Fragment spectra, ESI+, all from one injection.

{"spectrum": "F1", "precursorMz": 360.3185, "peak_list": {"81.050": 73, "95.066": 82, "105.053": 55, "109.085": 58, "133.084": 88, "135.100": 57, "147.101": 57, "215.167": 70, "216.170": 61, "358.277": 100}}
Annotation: Not annotated. Eluted at 351 s.

{"spectrum": "F2", "precursorMz": 520.3408, "peak_list": {"104.091": 34, "124.983": 18, "184.059": 65, "395.218": [16, "C18H36O7P+ (loss of C8H15N)"], "413.230": 32, "431.243": [100, "C21H38NO6P+•"], "432.249": 15, "449.253": 86, "450.262": [17, "C21H41NO7P+ (loss of C5H10)"], "467.270": 39}}
Annotation: Tentatively the lipid LPC 18:2 (C26H50NO7P, [M+H]+). A better scan would help confirm this. Eluted at 353 s.

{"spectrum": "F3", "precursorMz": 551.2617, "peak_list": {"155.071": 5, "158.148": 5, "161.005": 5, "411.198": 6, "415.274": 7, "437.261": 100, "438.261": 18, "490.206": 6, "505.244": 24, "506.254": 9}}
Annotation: Tentative composition C30H40NaO8+. A better scan would help confirm this. Much of the strong signal is not assigned to this ion. Eluted at 353 s.

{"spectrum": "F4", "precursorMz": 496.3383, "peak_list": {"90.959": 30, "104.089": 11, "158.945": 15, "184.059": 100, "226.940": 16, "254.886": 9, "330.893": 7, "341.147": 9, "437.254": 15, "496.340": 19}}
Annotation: Tentative composition C24H51NO7P+. A better scan would help confirm this. Eluted at 365 s.

{"spectrum": "F5", "precursorMz": 522.3538, "peak_list": {"104.088": 39, "106.947": 6, "125.117": 15, "158.949": 9, "184.061": [100, "C8H10NO4+"], "185.063": 6, "185.898": 7, "270.874": 7, "320.879": 15, "339.267": 7}}
Annotation: Tentative composition C26H53NO7P+. A better scan would help confirm this. Eluted at 375 s.

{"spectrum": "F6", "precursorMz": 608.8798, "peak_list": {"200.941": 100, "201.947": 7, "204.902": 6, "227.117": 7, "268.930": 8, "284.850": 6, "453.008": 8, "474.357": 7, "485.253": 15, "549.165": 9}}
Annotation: Likely inorganic or metal-containing ion. A better scan would help confirm this. Eluted at 376 s.

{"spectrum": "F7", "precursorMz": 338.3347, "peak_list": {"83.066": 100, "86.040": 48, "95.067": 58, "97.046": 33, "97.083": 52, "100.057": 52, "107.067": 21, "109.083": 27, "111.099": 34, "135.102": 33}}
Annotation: Low-mass fragments fit 135.102 C6H15O3+. Eluted at 381 s.

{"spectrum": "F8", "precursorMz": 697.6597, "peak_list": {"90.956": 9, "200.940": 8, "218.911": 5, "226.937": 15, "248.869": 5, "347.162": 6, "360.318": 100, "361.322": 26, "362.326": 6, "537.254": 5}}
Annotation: Tentative composition C44H86N2NaO2+. A better scan would help confirm this. Much of the strong signal is not assigned to this ion. Eluted at 385 s.

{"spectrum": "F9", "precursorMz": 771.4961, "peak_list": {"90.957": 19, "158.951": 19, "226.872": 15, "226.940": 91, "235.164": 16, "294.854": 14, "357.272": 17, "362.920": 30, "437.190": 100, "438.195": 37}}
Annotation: Tentative composition C40H72N2O10P+. A better scan would help confirm this. Eluted at 392 s.

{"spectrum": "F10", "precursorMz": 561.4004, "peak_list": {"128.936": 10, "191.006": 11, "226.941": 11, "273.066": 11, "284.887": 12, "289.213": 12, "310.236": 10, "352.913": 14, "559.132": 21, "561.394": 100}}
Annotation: Tentative composition C28H58NaO9+. A better scan would help confirm this. Eluted at 400 s.

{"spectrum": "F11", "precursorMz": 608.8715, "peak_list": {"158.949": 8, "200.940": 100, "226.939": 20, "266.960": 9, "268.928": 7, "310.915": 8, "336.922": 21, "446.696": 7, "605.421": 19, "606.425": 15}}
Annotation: Likely inorganic or metal-containing ion. Eluted at 401 s.

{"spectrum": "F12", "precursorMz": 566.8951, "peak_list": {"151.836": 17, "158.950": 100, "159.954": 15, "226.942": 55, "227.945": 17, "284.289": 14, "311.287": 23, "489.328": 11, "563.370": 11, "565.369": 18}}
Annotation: Likely inorganic or metal-containing ion. A better scan would help confirm this. Eluted at 405 s.

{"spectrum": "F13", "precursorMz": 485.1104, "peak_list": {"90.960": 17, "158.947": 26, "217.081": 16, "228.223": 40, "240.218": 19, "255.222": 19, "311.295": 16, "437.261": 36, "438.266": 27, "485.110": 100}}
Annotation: Tentative composition C23H21F3N2NaO3S+. This ion alone may not settle the call. Much of the strong signal is not assigned to this ion. Eluted at 408 s.

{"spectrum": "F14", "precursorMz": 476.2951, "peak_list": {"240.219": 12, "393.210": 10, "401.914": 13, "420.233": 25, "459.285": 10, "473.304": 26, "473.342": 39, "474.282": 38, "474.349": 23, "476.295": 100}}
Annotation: Tentative composition C25H43NNaO6+. A better scan would help confirm this. Eluted at 408 s.

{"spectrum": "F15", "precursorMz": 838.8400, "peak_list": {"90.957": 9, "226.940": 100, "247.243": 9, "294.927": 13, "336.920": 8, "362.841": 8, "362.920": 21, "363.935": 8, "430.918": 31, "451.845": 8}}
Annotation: Probably not a sample metabolite as such: salt cluster ion, C12H12O24Na13+. A better scan would help confirm this. Eluted at 410 s.

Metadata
Instrument: maXis
Sample: medium: reinforced clostridial medium with bile salts; strain: Propionibacterium acnes HL005PA1; time: 72 h anaerobic incubation; method: polar C18 reverse phase, positive ESI, maXis Q-ToF; run type: medium control; extract: methanol
Project: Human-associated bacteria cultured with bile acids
